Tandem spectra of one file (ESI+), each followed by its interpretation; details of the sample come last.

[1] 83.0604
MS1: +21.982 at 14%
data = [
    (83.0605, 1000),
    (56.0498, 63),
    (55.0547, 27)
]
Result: Ion C4H7N2+, likely [M+H]+ of C4H6N2; structure open. Estimated probability 0.93. RT 114 s. CE 30.
Candidates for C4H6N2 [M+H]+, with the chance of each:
9% Fomepizole, Cc1cn[nH]c1
5% 4-methylimidazole, Cc1cnc[nH]1
4% N-methylpyrazole, Cn1cccn1
3% 5-methyl-1H-pyrazole, Cc1ccn[nH]1
3% 1-Methylimidazole, Cn1ccnc1
76% something else
Annotated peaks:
56.0498 C3H6N+ loss of HCN
83.0605 precursor

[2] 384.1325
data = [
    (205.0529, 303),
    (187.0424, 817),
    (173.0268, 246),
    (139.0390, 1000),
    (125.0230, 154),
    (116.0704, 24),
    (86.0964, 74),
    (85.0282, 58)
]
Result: Ion C14H26NO9S+, likely [M+NH4]+ of C14H22O9S; structure open. Estimated probability 0.84. RT 115 s. CE 30.
Annotated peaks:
85.0282 C4H5O2+
125.0230 C6H5O3+
139.0390 C7H7O3+
173.0268 C7H9O3S+
187.0424 C8H11O3S+ loss of C6H15NO6
205.0529 C8H13O4S+ loss of C6H13NO5

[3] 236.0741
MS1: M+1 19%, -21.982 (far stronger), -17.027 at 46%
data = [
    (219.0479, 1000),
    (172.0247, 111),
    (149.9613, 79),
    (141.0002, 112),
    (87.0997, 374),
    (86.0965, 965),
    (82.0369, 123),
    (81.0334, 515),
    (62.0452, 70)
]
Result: [M+NH4]+ of C12H10O2S, probably Diphenylsulfone, O=S(=O)(c1ccccc1)c1ccccc1. Estimated probability 0.89. RT 115 s. CE 30.
Candidates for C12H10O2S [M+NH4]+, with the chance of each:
89% Diphenylsulfone, O=S(=O)(c1ccccc1)c1ccccc1
11% something else
Annotated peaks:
81.0334 C5H5O+ loss of C7H9NOS
141.0002 C6H5O2S+ (*S(=O)(=O)c1ccccc1)
219.0479 C12H11O2S+ loss of NH3

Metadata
Organism or sample type: Arabidopsis thaliana
MS platform: Thermo Q Exactive HF hybrid Orbitrap
This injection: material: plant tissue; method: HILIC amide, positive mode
Title: Arabidopsis Nit1 knockout metabolomics
